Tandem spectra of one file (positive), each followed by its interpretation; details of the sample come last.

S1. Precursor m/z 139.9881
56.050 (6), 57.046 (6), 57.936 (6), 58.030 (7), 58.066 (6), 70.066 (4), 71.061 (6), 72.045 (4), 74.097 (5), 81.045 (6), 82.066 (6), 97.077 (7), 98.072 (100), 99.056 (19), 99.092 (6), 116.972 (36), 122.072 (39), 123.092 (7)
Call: No annotation. Observed at 429 s.

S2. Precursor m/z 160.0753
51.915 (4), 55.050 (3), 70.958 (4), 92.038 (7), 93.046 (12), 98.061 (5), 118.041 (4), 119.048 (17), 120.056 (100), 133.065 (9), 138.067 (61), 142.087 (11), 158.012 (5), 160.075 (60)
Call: Tentative composition C10H10NO+. This spectrum alone may not be enough to confirm it. Estimated probability 0.59. Observed at 425 s.
Assigned peaks: 160.075 precursor; 133.065 C9H9O+; 120.056 C8H8O+•; 119.048 C8H7O+

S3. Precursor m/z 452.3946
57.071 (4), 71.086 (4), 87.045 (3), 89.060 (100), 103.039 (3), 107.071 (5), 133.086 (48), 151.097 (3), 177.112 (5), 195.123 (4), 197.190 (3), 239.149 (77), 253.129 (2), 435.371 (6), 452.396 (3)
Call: Likely CCCCCCCCCCCCCCOCCOCCOCCOCCOCCO or a close isomer (C24H50O6, [M+NH4]+). Likely class: Organooxygen compounds. Estimated probability 0.75. Observed at 430 s.
Candidates for C24H50O6 [M+NH4]+, with the chance of each: CCCCCCCCCCCCCCOCCOCCOCCOCCOCCO 75%; none of these 25%
Assigned peaks: 452.396 precursor; 435.371 C24H51O6+; 239.149 C10H23O6+; 195.123 C8H19O5+; 107.071 C4H11O3+

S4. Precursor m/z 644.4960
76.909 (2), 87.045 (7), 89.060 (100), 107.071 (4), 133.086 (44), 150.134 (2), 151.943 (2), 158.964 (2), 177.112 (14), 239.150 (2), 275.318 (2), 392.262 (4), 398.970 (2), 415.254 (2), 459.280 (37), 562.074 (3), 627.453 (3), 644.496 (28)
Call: Ion C32H70NO11+, likely [M+NH4]+ of C32H66O11; structure open. Likely class: Organooxygen compounds. Estimated probability 0.89. Observed at 424 s.
Candidates for C32H66O11 [M+NH4]+, with the chance of each: CCCCCCCCCCCCOCCOCCOCCOCCOCCOCCOCCOCCOCCOCCO 37%; CC(C)CC(C)CC(CC(C)C)OCCOCCOCCOCCOCCOCCOCCOCCOCCOCCO 6%; CCCCCCCCCCC(C)OCCOCCOCCOCCOCCOCCOCCOCCOCCOCCO (in silico) 4%; none of these 53%
Assigned peaks: 644.496 precursor; 459.280 C20H43O11+; 177.112 C8H17O4+; 133.086 C6H13O3+; 89.060 C4H9O2+; 87.045 C4H7O2+

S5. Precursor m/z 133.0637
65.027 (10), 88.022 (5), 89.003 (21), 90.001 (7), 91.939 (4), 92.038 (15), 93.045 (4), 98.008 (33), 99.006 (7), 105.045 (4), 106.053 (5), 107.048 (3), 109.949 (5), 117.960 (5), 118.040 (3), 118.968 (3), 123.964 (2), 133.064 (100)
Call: Losses from the precursor: HCN to 106.053. Small ions: 105.045 C6H5N2+. Observed at 430 s.

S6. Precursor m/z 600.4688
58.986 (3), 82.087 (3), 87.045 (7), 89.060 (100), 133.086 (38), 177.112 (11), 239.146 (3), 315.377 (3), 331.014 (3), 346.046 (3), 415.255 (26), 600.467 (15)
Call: Likely Polidocanol, CCCCCCCCCCCCOCCOCCOCCOCCOCCOCCOCCOCCOCCO or a close isomer (C30H62O10, [M+NH4]+). Estimated probability 0.85. Observed at 429 s.
Candidates for C30H62O10 [M+NH4]+, with the chance of each: Polidocanol, CCCCCCCCCCCCOCCOCCOCCOCCOCCOCCOCCOCCOCCO 85%; none of these 15%
Assigned peaks: 600.467 precursor; 415.255 C18H39O10+; 177.112 C8H17O4+; 133.086 C6H13O3+; 89.060 C4H9O2+; 87.045 C4H7O2+

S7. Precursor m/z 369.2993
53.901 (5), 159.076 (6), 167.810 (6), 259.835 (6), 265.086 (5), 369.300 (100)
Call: Tentative composition C22H41O4+. A better scan would help confirm this. Observed at 425 s.

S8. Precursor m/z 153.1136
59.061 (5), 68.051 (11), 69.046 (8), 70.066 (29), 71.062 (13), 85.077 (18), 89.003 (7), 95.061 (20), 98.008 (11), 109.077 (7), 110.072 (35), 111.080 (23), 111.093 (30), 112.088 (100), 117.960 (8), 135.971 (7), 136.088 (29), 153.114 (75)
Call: Ion formula C7H13N4+; adduct and structure open. A better scan would help confirm this. Estimated probability 0.98. Observed at 425 s.
Assigned peaks: 153.114 precursor; 136.088 C7H10N3+; 112.088 C5H10N3+; 111.093 C6H11N2+; 110.072 C5H8N3+; 109.077 C6H9N2+; 95.061 C5H7N2+; 85.077 C4H9N2+

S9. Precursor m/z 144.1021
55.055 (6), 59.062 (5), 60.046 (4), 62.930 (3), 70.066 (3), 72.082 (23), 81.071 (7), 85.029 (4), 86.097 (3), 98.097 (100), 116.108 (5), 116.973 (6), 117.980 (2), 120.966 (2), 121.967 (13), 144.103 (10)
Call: Tentative composition C7H14NO2+. This spectrum alone may not be enough to confirm it. Estimated probability 0.83. Observed at 425 s.
Assigned peaks: 144.103 precursor; 116.108 C6H14NO+; 98.097 C6H12N+

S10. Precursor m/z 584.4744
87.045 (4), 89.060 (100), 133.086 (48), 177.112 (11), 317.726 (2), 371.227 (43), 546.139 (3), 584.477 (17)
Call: [M+NH4]+ of C30H62O9; a weak lead is CCCCCCCCCCCCCCOCCOCCOCCOCCOCCOCCOCCOCCO or something close to it. Likely class: Organooxygen compounds. Estimated probability 0.60. Observed at 429 s.
Candidates for C30H62O9 [M+NH4]+, with the chance of each: CCCCCCCCCCCCCCOCCOCCOCCOCCOCCOCCOCCOCCO 60%; none of these 40%
Assigned peaks: 584.477 precursor; 371.227 C16H35O9+; 177.112 C8H17O4+; 133.086 C6H13O3+; 89.060 C4H9O2+

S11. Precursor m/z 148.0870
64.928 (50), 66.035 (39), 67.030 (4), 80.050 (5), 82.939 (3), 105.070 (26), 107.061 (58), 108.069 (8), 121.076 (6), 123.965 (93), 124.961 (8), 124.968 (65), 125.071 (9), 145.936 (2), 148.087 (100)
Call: Ion formula C8H10N3+; adduct and structure open. Observed at 426 s.

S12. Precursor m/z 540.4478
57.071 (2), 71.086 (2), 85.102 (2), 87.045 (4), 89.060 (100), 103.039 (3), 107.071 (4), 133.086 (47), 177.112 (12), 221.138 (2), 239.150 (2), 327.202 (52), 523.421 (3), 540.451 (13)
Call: [M+NH4]+ of C28H58O8; a weak lead is CCCCCCCCCCCCCCOCCOCCOCCOCCOCCOCCOCCO or something close to it. Estimated probability 0.61. Observed at 429 s.
Candidates for C28H58O8 [M+NH4]+, with the chance of each: CCCCCCCCCCCCCCOCCOCCOCCOCCOCCOCCOCCO 61%; none of these 39%
Assigned peaks: 540.451 precursor; 327.202 C14H31O8+; 87.045 C4H7O2+

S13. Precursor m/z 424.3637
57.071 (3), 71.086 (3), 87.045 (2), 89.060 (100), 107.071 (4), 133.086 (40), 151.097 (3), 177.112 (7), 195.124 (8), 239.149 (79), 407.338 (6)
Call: Likely Laureth-5, CCCCCCCCCCCCOCCOCCOCCOCCOCCO or a close isomer (C22H46O6, [M+NH4]+). Likely class: Organooxygen compounds. Estimated probability 0.78. Observed at 430 s.
Candidates for C22H46O6 [M+NH4]+, with the chance of each: Laureth-5, CCCCCCCCCCCCOCCOCCOCCOCCOCCO 49%; CCCCCCCCCCC(C)OCCOCCOCCOCCOCCO 17%; CCCCCCCCCC(CC)OCCOCCOCCOCCOCCO 9%; CCCCCCCC(CCCC)OCCOCCOCCOCCOCCO 4%; none of these 21%
Assigned peaks: 407.338 C22H47O6+; 239.149 C10H23O6+; 195.124 C8H19O5+; 107.071 C4H11O3+

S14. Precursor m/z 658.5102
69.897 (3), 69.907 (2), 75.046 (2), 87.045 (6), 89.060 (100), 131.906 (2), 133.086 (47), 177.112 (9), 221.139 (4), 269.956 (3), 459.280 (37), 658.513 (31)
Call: Ion C33H72NO11+, likely [M+NH4]+ of C33H68O11; structure open. Likely class: Organooxygen compounds. Estimated probability 0.78. Observed at 423 s.
Candidates for C33H68O11 [M+NH4]+, with the chance of each: C13-Alcohol-10-ethoxylate, CCCCCCCCCCCCCOCCOCCOCCOCCOCCOCCOCCOCCOCCOCCO 23%; CCCCCCCCCCCC(C)OCCOCCOCCOCCOCCOCCOCCOCCOCCOCCO 20%; CC(C)CCCCCCCCCCOCCOCCOCCOCCOCCOCCOCCOCCOCCOCCO 5%; none of these 52%
Assigned peaks: 658.513 precursor; 459.280 C20H43O11+; 177.112 C8H17O4+; 133.086 C6H13O3+; 89.060 C4H9O2+; 87.045 C4H7O2+

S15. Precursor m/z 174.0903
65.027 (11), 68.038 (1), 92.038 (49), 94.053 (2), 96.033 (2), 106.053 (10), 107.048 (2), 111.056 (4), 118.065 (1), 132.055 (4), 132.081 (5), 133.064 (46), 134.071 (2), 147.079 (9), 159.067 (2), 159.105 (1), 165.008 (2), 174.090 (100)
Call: Losses from the precursor: HCN to 147.079, C2H2O to 132.081. Small ions: 132.081 C9H10N+, 132.055 C7H6N3+. Observed at 428 s.

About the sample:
MS platform: Orbitrap
Run type: pooled QC
Keywords: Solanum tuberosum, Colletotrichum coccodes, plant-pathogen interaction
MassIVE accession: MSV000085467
